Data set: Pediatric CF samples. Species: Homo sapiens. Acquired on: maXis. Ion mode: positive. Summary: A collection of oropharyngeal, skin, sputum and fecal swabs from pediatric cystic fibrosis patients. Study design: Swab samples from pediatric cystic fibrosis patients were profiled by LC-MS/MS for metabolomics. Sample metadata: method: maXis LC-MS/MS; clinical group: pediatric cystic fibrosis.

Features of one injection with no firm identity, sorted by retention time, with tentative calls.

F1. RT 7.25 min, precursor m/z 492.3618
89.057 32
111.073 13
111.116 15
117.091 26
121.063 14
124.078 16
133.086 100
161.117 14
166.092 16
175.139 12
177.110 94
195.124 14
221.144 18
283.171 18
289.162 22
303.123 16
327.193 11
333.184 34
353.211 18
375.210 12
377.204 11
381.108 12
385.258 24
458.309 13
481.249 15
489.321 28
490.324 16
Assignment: Fragments with one fitting formula: 161.117 C8H17O3+, 111.116 C8H15+.

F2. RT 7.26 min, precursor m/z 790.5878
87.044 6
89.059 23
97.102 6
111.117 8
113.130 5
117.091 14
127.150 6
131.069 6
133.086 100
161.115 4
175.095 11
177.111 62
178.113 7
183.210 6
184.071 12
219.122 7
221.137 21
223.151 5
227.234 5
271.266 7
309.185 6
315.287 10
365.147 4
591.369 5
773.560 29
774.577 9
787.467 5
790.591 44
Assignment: Best ion formula, uncertain: C39H84NO14+. (p = 0.67).
Fragment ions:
m/z 87.044 C4H7O2+
m/z 89.059 C4H9O2+
m/z 111.117 C8H15+
m/z 117.091 C6H13O2+
m/z 131.069 C6H11O3+
m/z 133.086 C6H13O3+
m/z 177.111 C8H17O4+
m/z 183.210 C13H27+
m/z 219.122 C10H19O5+
m/z 221.137 C10H21O5+
m/z 309.185 C21H25O2+
m/z 315.287 C19H39O3+
m/z 773.560 C39H81O14+ loss of NH3
m/z 790.591 precursor
Candidates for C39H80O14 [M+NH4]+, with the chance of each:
22% CCCCCCCCCCCCCOCCOCCOCCOCCOCCOCCOCCOCCOCCOCCOCCOCCOCCO
4% CC(C)CCCCCCCCCCOCCOCCOCCOCCOCCOCCOCCOCCOCCOCCOCCOCCOCCO
74% none of these

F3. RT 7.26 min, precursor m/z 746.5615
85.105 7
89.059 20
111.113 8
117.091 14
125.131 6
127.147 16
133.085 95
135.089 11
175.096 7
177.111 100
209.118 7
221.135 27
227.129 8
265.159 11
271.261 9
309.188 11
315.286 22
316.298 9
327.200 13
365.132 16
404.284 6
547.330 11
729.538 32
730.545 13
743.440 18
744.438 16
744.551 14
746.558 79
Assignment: Best ion formula, uncertain: C37H80NO13+. (p = 0.53).
Fragment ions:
m/z 89.059 C4H9O2+
m/z 117.091 C6H13O2+
m/z 127.147 C9H19+
m/z 133.085 C6H13O3+
m/z 175.096 C8H15O4+
m/z 177.111 C8H17O4+
m/z 209.118 C12H17O3+
m/z 265.159 C19H21O+
m/z 271.261 C17H35O2+
m/z 316.298 C22H38N+
m/z 327.200 C14H31O8+
m/z 547.330 C24H51O13+
Candidates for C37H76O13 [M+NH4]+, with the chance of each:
28% CCCCCCCCCCCCCOCCOCCOCCOCCOCCOCCOCCOCCOCCOCCOCCOCCO
4% CC(C)CCCCCCCCCCOCCOCCOCCOCCOCCOCCOCCOCCOCCOCCOCCOCCO
3% CCCCCCC(CCCCC)COCCOCCOCCOCCOCCOCCOCCOCCOCCOCCOCCOCCO
65% none of these

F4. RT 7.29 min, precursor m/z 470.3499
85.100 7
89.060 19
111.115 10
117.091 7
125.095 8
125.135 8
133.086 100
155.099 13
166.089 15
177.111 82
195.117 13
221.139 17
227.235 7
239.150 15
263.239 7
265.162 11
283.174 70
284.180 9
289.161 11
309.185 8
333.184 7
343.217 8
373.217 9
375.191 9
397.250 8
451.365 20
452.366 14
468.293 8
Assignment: Fragments with one fitting formula: 133.086 C6H13O3+, 117.091 C6H13O2+, 89.060 C4H9O2+. Often a marker: 133.086 (polyethylene glycol unit), 89.060 (polyethylene glycol unit); isomers are possible.

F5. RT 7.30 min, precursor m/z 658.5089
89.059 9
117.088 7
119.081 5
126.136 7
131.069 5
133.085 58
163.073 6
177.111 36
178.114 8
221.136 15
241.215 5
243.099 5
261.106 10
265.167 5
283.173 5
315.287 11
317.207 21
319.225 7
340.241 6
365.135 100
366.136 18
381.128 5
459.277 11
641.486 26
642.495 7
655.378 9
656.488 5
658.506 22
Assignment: C33H72NO11+; most likely C33H68O11 as [M+NH4]+. No structure assigned.

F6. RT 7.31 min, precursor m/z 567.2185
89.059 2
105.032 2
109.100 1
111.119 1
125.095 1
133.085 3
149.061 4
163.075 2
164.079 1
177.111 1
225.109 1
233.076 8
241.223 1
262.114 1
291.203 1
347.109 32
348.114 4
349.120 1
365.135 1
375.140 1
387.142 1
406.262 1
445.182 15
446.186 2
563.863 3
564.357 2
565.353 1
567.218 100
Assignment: C29H36NaO10+; most likely C29H36O10 as [M+Na]+. No structure assigned. (p = 0.80).
Fragment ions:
m/z 89.059 C4H9O2+
m/z 105.032 C7H5O+
m/z 133.085 C6H13O3+
m/z 163.075 C10H11O2+
m/z 347.109 C16H20NaO7+
m/z 567.218 precursor

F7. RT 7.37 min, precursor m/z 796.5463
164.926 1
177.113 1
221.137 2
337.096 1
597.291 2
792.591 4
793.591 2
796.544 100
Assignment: Best ion formula, uncertain: C44H79NO9P+. A better scan would help confirm this.

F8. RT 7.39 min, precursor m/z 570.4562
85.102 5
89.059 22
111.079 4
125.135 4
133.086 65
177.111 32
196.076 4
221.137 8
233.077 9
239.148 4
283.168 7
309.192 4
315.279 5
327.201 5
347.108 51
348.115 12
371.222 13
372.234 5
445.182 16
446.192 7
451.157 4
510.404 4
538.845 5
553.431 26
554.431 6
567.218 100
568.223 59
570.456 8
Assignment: Best ion formula, uncertain: C29H64NO9+. A better scan would help confirm this. Some main peaks are unassigned, so the spectrum may be mixed.

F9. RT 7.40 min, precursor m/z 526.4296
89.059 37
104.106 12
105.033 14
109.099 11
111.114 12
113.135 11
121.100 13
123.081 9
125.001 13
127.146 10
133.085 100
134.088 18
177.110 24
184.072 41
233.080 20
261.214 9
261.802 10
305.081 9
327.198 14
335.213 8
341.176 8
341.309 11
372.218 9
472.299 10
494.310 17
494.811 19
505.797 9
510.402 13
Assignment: Fragments with one fitting formula: 104.106 C5H14NO+, 89.059 C4H9O2+. Often a marker: 89.059 (polyethylene glycol unit); isomers are possible.

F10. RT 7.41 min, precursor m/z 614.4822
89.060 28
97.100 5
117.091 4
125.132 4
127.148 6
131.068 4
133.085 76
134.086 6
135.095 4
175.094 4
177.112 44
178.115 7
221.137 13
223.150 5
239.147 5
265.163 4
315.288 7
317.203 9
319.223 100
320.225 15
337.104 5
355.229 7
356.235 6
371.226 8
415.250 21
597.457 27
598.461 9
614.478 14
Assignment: C31H68NO10+; most likely C31H64O10 as [M+NH4]+. No structure assigned. Class: Organooxygen compounds. (p = 0.98).
Fragment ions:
m/z 89.060 C4H9O2+
m/z 97.100 C7H13+
m/z 127.148 C9H19+
m/z 133.085 C6H13O3+
m/z 177.112 C8H17O4+
m/z 221.137 C10H21O5+
m/z 239.147 C10H23O6+
m/z 265.163 C12H25O6+
m/z 315.288 C19H39O3+
m/z 371.226 C16H35O9+
m/z 597.457 C31H65O10+ loss of NH3
m/z 614.478 precursor
Candidates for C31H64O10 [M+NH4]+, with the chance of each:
16% CCCCCCCCCCCCCOCCOCCOCCOCCOCCOCCOCCOCCOCCO
5% CC(C)CCCCCCCCCCOCCOCCOCCOCCOCCOCCOCCOCCOCCO
79% none of these

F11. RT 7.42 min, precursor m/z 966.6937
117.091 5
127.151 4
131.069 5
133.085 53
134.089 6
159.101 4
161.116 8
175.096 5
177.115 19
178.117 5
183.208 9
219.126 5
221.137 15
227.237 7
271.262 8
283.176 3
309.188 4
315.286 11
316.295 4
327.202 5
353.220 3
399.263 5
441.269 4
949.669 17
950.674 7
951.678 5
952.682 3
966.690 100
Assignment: Neutral losses: NH3 to 949.669. Fragments with one fitting formula: 117.091 C6H13O2+.

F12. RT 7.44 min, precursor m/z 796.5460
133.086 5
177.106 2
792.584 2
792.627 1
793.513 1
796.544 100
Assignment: Best ion formula, uncertain: C44H79NO9P+. A better scan would help confirm this.

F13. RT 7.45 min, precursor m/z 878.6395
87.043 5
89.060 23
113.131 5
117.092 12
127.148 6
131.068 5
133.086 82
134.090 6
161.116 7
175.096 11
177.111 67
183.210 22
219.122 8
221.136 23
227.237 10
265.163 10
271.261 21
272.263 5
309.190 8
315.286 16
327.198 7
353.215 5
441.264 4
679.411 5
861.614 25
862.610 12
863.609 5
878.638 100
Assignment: C43H92NO16+; most likely C43H88O16 as [M+NH4]+. No structure assigned. (p = 0.71).
Fragment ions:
m/z 87.043 C4H7O2+
m/z 89.060 C4H9O2+
m/z 127.148 C9H19+
m/z 133.086 C6H13O3+
m/z 161.116 C8H17O3+
m/z 175.096 C8H15O4+
m/z 177.111 C8H17O4+
m/z 183.210 C13H27+
m/z 219.122 C10H19O5+
m/z 227.237 C15H31O+
m/z 265.163 C12H25O6+
m/z 271.261 C17H35O2+
m/z 309.190 C14H29O7+
m/z 353.215 C16H33O8+
m/z 441.264 C27H37O5+
m/z 679.411 C30H63O16+
m/z 861.614 C43H89O16+ loss of NH3
m/z 862.610 C42H88NO16+ loss of CH4
m/z 878.638 precursor
Candidates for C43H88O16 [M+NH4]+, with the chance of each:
42% CCCCCCCCCCCCCOCCOCCOCCOCCOCCOCCOCCOCCOCCOCCOCCOCCOCCOCCOCCO
7% CC(C)CCCCCCCCCCOCCOCCOCCOCCOCCOCCOCCOCCOCCOCCOCCOCCOCCOCCOCCO
51% none of these

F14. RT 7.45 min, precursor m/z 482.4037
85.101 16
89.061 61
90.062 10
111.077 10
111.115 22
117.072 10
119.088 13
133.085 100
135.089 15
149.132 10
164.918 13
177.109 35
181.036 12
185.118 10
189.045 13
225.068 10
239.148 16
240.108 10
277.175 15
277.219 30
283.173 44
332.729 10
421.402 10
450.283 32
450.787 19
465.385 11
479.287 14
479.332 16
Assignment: The ion is C25H56NO7+. A better scan would help confirm this.

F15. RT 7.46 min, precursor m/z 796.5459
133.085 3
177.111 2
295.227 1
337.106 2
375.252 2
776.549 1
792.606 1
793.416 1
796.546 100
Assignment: Best ion formula, uncertain: C44H79NO9P+. A better scan would help confirm this. (p = 0.73).
Fragment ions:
m/z 295.227 C18H31O3+
m/z 337.106 C20H17O5+
m/z 375.252 C23H35O4+
m/z 796.546 precursor
